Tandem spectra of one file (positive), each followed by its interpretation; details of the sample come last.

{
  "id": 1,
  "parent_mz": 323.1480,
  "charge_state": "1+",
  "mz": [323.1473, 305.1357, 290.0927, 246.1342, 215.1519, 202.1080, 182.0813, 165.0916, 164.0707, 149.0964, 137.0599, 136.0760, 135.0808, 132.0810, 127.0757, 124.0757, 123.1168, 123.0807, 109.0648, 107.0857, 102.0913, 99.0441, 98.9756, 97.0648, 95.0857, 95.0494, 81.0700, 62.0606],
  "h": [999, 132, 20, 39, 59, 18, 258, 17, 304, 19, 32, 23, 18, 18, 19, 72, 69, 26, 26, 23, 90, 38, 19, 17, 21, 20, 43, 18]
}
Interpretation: Ion formula probably C15H24NaO6+. This scan alone may not settle the call. tR 2.4 min.

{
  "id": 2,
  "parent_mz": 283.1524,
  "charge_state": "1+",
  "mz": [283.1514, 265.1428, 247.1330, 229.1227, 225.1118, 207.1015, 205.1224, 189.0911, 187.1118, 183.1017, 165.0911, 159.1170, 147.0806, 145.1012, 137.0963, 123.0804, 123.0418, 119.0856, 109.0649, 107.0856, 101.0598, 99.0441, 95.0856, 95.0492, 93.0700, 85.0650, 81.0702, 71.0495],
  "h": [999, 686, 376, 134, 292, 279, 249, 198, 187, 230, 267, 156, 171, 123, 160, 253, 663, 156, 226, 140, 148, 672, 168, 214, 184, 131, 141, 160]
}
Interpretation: Mass differences fit H2O to 265.1428. Small ions: 159.1170 C12H15+, 145.1012 C11H13+, 137.0963 C9H13O+, 119.0856 C9H11+, 107.0856 C8H11+, 95.0856 C7H11+, 93.0700 C7H9+, 85.0650 C5H9O+, 81.0702 C6H9+, 71.0495 C4H7O+. tR 2.4 min.

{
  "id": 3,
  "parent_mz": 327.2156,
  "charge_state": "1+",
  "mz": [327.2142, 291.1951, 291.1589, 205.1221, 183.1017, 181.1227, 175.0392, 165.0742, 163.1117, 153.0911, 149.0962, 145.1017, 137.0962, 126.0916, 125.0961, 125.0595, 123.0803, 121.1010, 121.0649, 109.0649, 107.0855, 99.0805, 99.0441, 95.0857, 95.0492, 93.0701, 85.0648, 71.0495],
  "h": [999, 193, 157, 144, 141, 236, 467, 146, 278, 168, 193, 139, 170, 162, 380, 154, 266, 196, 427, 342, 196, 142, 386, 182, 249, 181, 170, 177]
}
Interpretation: Mass differences fit 2 H2O to 291.1951. Small ions: 145.1017 C11H13+, 126.0916 C7H12NO+, 107.0855 C8H11+, 95.0857 C7H11+, 93.0701 C7H9+, 71.0495 C4H7O+. tR 2.4 min.

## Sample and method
Sample origin: Homo sapiens
Acquired on: Q Exactive
Run details: clinical group: healthy; method: C18 positive ESI, Q Exactive; extract: ethanol-water (9:1); material: anal region
Project: Amerindians UrbanizationGradient
Accession: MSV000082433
